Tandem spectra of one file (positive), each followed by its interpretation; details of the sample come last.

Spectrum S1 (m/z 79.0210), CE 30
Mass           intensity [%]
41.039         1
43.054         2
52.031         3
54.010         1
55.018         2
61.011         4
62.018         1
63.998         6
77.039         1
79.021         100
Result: [M+H]+ of C2H6OS, probably Dimethyl sulfoxide, C[S+](C)[O-]. Retention time: 246 s.
Chance of each structure for C2H6OS [M+H]+: Dimethyl sulfoxide, C[S+](C)[O-] (0.84); 2-Mercaptoethanol, OCCS (0.09); something else (0.07)

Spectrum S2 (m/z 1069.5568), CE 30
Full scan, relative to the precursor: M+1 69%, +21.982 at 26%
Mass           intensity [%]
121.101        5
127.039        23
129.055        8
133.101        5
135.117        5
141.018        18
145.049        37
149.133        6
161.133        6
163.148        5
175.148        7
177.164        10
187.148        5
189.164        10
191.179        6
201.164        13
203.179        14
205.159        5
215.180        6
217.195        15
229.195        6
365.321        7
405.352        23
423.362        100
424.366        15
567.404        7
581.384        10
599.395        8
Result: Assigned ions: 423.362 C30H47O+, 405.352 C30H45+, 145.049 C6H9O4+. Tentatively Soyasaponin bg, CC1=C(O)C(=O)CC(OC2CC(C)(C)CC3C4=CCC5C6(C)CCC(OC7OC(C(=O)O)C(O)C(O)C7OC7OC(CO)C(O)C(O)C7OC7OC(C)C(O)C(O)C7O)C(C)(CO)C6CCC5(C)C4(C)CCC23C)O1 or a related isomer (C54H84O21, [M+H]+). Retention time: 268 s.
Chance of each structure for C54H84O21 [M+H]+: Soyasaponin bg, CC1=C(O)C(=O)CC(OC2CC(C)(C)CC3C4=CCC5C6(C)CCC(OC7OC(C(=O)O)C(O)C(O)C7OC7OC(CO)C(O)C(O)C7OC7OC(C)C(O)C(O)C7O)C(C)(CO)C6CCC5(C)C4(C)CCC23C)O1 (0.69); something else (0.31)

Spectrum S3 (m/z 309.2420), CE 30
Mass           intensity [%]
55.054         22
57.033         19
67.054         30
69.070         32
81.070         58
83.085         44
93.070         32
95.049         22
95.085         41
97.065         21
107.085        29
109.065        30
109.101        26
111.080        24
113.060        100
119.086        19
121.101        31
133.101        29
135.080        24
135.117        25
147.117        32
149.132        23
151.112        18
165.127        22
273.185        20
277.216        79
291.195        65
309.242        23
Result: Tentative composition C19H33O3+. This spectrum alone may not be enough to confirm it. The spectrum may be mixed. Retention time: 245 s.

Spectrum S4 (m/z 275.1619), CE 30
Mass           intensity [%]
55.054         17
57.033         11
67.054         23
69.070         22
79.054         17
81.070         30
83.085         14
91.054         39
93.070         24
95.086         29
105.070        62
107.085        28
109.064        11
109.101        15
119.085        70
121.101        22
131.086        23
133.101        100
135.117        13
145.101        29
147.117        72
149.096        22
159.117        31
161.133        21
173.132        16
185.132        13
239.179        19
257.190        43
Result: Fragments: 159.117 C12H15+, 147.117 C11H15+, 133.101 C10H13+, 119.085 C9H11+, 105.070 C8H9+, 91.054 C7H7+. Tentative composition C15H24NaO3+. The spectrum may be mixed. Retention time: 252 s.

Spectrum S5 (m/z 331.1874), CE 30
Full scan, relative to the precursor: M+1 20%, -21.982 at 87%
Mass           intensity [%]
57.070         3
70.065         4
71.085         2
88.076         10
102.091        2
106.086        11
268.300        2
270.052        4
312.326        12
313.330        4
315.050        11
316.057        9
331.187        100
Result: By mass alone: 106.086 C4H12NO2+, 88.076 C4H10NO+, 70.065 C4H8N+. Commonly read as 70.065 (proline immonium), though other structures fit. Retention time: 256 s.

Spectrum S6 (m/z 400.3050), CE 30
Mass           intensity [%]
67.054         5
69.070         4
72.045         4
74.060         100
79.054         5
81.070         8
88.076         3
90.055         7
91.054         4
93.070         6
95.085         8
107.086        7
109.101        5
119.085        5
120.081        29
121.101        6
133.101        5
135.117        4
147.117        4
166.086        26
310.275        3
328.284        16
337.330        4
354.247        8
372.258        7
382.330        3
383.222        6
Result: Fragment formulas: 328.284 C19H38NO3+, 166.086 C9H12NO2+, 120.081 C8H10N+, 74.060 C3H8NO+. Tentative composition C22H42NO5+. The spectrum may be mixed. Retention time: 248 s.

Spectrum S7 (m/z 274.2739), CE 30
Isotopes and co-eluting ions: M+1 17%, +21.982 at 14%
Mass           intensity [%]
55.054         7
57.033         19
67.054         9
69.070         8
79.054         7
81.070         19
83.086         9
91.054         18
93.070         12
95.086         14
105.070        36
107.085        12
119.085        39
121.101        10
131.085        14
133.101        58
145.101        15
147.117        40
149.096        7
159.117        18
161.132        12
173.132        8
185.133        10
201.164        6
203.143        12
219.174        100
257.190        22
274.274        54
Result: Main product ions: 95.086 C7H11+, 93.070 C7H9+, 81.070 C6H9+, 57.033 C3H5O+. Ion formula C16H36NO2+; adduct and structure open. Retention time: 266 s.

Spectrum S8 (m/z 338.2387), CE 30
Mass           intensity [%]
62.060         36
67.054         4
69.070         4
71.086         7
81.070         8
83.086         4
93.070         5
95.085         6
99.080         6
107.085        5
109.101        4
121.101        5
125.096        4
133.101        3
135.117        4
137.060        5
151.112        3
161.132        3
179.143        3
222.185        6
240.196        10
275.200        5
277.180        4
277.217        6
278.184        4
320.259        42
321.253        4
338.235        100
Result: By mass alone: 81.070 C6H9+, 71.086 C5H11+, 62.060 C2H8NO+. The spectrum may be mixed. Retention time: 260 s.

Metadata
Sample origin: Medicago sativa (alfalfa silage)
Instrument: Thermo Orbitrap Exploris 120
Material: alfalfa silage
Method: positive mode
Treatment: no inoculation (water spray control)
Sample metadata: sample source: CK Silage; factor: No inoculation; chromatography: Reversed phase; Phenomenex Kinetex HILIC (50 x 2.1 mm, 2.6 μm)
Title: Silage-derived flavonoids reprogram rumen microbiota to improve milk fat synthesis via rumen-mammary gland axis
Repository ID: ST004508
